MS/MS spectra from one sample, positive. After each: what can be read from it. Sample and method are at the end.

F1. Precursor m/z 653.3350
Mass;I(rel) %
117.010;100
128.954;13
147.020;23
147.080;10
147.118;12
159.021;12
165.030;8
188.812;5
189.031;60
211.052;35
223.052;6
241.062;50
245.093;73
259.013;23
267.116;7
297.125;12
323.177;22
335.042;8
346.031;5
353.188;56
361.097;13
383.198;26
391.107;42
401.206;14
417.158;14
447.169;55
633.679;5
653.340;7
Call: Tentative composition C34H55O8P2+. (p = 0.50). RT 2161 s.
Peaks: m/z 147.020 C5H8O3P+; m/z 147.080 C10H11O+; m/z 147.118 C11H15+; m/z 159.021 C6H8O3P+; m/z 165.030 C5H10O4P+; m/z 189.031 C7H10O4P+; m/z 211.052 C10H12O3P+; m/z 223.052 C11H12O3P+; m/z 241.062 C11H14O4P+; m/z 245.093 C11H18O4P+; m/z 259.013 C6H13O7P2+; m/z 267.116 C21H15+; m/z 297.125 C15H22O4P+; m/z 323.177 C18H28O3P+; m/z 353.188 C19H30O4P+; m/z 361.097 C15H23O6P2+; m/z 383.198 C20H32O5P+; m/z 391.107 C16H25O7P2+; m/z 417.158 C19H31O6P2+; m/z 447.169 C20H33O7P2+; m/z 653.340 C34H55O8P2+ (precursor)

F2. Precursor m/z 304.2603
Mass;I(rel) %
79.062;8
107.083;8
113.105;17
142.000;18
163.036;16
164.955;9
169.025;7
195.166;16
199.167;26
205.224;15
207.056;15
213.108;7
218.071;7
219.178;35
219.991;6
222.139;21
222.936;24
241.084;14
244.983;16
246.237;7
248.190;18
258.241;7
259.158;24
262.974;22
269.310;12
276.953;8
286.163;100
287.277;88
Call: Composition C18H35NNaO+; not identified further. This ion alone may not settle the call. Much of the strong signal is not assigned to this ion. RT 2164 s.

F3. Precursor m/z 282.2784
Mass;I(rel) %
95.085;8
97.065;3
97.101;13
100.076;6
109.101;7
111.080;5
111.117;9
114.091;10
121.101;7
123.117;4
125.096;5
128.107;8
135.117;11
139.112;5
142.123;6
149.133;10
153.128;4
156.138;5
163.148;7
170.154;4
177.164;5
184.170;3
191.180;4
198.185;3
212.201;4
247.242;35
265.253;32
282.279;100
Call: A weak lead: FA 18:1 amide, C18H35NO, [M+H]+. (p = 0.61). RT 2164 s.
Peaks: m/z 95.085 C7H11+ loss of C11H25NO; m/z 97.065 C6H9O+ loss of C12H27N; m/z 97.101 C7H13+ loss of C11H23NO; m/z 100.076 C5H10NO+ loss of C13H26; m/z 109.101 C8H13+ loss of C10H23NO; m/z 111.080 C7H11O+ loss of C11H25N; m/z 111.117 C8H15+ loss of C10H21NO; m/z 114.091 C6H12NO+ loss of C12H24; m/z 121.101 C9H13+ loss of C9H23NO; m/z 123.117 C9H15+ loss of C9H21NO; m/z 125.096 C8H13O+ loss of C10H23N; m/z 128.107 C7H14NO+ loss of C11H22; m/z 135.117 C10H15+ loss of C8H21NO; m/z 139.112 C9H15O+ loss of C9H21N; m/z 142.123 C8H16NO+ loss of C10H20; m/z 149.133 C11H17+ loss of C7H19NO; m/z 153.128 C10H17O+ loss of C8H19N; m/z 156.138 C9H18NO+ loss of C9H18; m/z 170.154 C10H20NO+ loss of C8H16; m/z 184.170 C11H22NO+ loss of C7H14; m/z 198.185 C12H24NO+ loss of C6H12; m/z 212.201 C13H26NO+ loss of C5H10; m/z 247.242 C18H31+ loss of H2O + NH3; m/z 265.253 C18H33O+ loss of NH3; m/z 282.279 C18H36NO+ (precursor)

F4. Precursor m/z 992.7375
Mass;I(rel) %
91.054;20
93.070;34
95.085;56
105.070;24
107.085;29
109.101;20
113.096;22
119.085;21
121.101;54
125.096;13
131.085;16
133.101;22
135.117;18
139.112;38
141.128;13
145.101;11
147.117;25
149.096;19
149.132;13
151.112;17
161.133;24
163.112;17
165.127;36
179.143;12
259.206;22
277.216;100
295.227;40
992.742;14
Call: Tentative composition C57H102NO12+. RT 2165 s.
Peaks: m/z 91.054 C7H7+; m/z 93.070 C7H9+; m/z 95.085 C7H11+; m/z 105.070 C8H9+; m/z 107.085 C8H11+; m/z 109.101 C8H13+; m/z 113.096 C7H13O+; m/z 119.085 C9H11+; m/z 121.101 C9H13+; m/z 125.096 C8H13O+; m/z 131.085 C10H11+; m/z 133.101 C10H13+; m/z 135.117 C10H15+; m/z 139.112 C9H15O+; m/z 141.128 C9H17O+; m/z 145.101 C11H13+; m/z 147.117 C11H15+; m/z 149.096 C10H13O+; m/z 149.132 C11H17+; m/z 151.112 C10H15O+; m/z 161.133 C12H17+; m/z 163.112 C11H15O+; m/z 165.127 C11H17O+; m/z 179.143 C12H19O+; m/z 259.206 C18H27O+; m/z 277.216 C18H29O2+; m/z 295.227 C18H31O3+; m/z 992.742 C57H102NO12+ (precursor)

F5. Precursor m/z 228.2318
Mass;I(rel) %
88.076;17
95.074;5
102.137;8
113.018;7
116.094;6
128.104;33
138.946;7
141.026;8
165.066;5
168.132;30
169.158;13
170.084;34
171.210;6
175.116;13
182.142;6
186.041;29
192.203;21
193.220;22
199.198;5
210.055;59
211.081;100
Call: Tentative composition C14H30NO+. This scan alone may not settle the call. Much of the strong signal is not assigned to this ion. RT 2168 s.

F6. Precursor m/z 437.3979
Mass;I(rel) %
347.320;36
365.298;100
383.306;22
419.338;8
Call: Tentative composition C28H53O3+. This scan alone may not settle the call. Much of the strong signal is not assigned to this ion. RT 2169 s.

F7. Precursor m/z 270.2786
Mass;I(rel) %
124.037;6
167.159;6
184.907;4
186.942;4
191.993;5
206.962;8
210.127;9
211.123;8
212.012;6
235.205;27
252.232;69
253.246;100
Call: Tentative composition C17H36NO+. This scan alone may not settle the call. Much of the strong signal is not assigned to this ion. RT 2170 s.

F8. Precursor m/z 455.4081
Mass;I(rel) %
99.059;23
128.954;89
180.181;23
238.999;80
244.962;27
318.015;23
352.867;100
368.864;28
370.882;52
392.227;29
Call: Tentative composition C28H55O4+. This scan alone may not settle the call. RT 2170 s.

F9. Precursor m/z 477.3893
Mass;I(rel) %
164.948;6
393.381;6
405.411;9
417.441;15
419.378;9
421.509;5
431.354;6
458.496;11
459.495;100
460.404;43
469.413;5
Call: Tentative composition C28H54NaO4+. This ion alone may not settle the call. RT 2174 s.

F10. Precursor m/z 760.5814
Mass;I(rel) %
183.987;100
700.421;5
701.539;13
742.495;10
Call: Tentative composition C42H83NO8P+. This scan alone may not settle the call. RT 2177 s.

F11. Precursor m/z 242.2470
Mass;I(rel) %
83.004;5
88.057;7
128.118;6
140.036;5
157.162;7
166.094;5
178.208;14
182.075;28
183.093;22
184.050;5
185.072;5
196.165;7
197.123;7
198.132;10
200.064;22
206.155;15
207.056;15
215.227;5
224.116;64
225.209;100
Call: Tentative composition C15H32NO+. Much of the strong signal is not assigned to this ion. RT 2178 s.

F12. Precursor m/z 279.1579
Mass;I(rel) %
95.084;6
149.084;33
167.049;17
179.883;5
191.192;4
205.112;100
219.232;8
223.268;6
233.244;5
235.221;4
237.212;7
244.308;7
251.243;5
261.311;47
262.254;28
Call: Composition C16H23O4+; not identified further. This scan alone may not settle the call. Much of the strong signal is not assigned to this ion. RT 2181 s.

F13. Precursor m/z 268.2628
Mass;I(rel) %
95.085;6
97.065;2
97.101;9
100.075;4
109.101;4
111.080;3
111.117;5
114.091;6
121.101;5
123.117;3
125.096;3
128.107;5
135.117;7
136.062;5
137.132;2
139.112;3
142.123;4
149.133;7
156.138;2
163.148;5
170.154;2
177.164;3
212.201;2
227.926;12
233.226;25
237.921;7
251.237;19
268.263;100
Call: Likely the lipid FA 17:1 amide (C17H33NO, [M+H]+). (p = 0.80). RT 2184 s.
Peaks: m/z 95.085 C7H11+ loss of C10H23NO; m/z 97.065 C6H9O+ loss of C11H25N; m/z 97.101 C7H13+ loss of C10H21NO; m/z 100.075 C5H10NO+ loss of C12H24; m/z 109.101 C8H13+ loss of C9H21NO; m/z 111.080 C7H11O+ loss of C10H23N; m/z 111.117 C8H15+ loss of C9H19NO; m/z 114.091 C6H12NO+ loss of C11H22; m/z 121.101 C9H13+ loss of C8H21NO; m/z 123.117 C9H15+ loss of C8H19NO; m/z 125.096 C8H13O+ loss of C9H21N; m/z 128.107 C7H14NO+ loss of C10H20; m/z 135.117 C10H15+ loss of C7H19NO; m/z 137.132 C10H17+ loss of C7H17NO; m/z 139.112 C9H15O+ loss of C8H19N; m/z 142.123 C8H16NO+ loss of C9H18; m/z 156.138 C9H18NO+ loss of C8H16; m/z 170.154 C10H20NO+ loss of C7H14; m/z 212.201 C13H26NO+ loss of C4H8; m/z 233.226 C17H29+ loss of H2O + NH3; m/z 251.237 C17H31O+ loss of NH3; m/z 268.263 C17H34NO+ (precursor)

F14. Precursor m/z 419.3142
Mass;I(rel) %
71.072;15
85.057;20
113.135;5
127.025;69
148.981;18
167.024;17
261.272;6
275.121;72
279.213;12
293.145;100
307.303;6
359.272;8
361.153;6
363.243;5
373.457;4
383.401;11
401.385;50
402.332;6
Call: Composition C26H43O4+; not identified further. This scan alone may not settle the call. Much of the strong signal is not assigned to this ion. RT 2187 s.

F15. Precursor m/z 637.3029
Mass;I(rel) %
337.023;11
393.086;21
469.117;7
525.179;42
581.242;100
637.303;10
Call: [M+H]+ of C33H50O8P2; best candidate, uncertain: CC(C)(C)c1ccc(OP2(=O)OCC3(CO2)COP(=O)(Oc2ccc(C(C)(C)C)cc2C(C)(C)C)OC3)c(C(C)(C)C)c1. This scan alone may not settle the call. (p = 0.57). RT 2188 s.
Peaks: m/z 337.023 C11H15O8P2+; m/z 393.086 C15H23O8P2+; m/z 469.117 C21H27O8P2+ loss of C12H24; m/z 525.179 C25H35O8P2+ loss of C8H16; m/z 581.242 C29H43O8P2+ loss of C4H8; m/z 637.303 C33H51O8P2+ (precursor)
Candidates for C33H50O8P2 [M+H]+, with the chance of each: CC(C)(C)c1ccc(OP2(=O)OCC3(CO2)COP(=O)(Oc2ccc(C(C)(C)C)cc2C(C)(C)C)OC3)c(C(C)(C)C)c1, p=57%; not listed, p=43%

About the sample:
Species: Homo sapiens
Mass spectrometer: LTQ Orbitrap Velos
Preparation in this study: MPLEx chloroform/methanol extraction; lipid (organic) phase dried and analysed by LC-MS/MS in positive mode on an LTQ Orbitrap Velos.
Method: lipidomics, positive mode
Time: 3 hours
Treatment: mock infection
Material: Calu-3 2B4 cells
Project: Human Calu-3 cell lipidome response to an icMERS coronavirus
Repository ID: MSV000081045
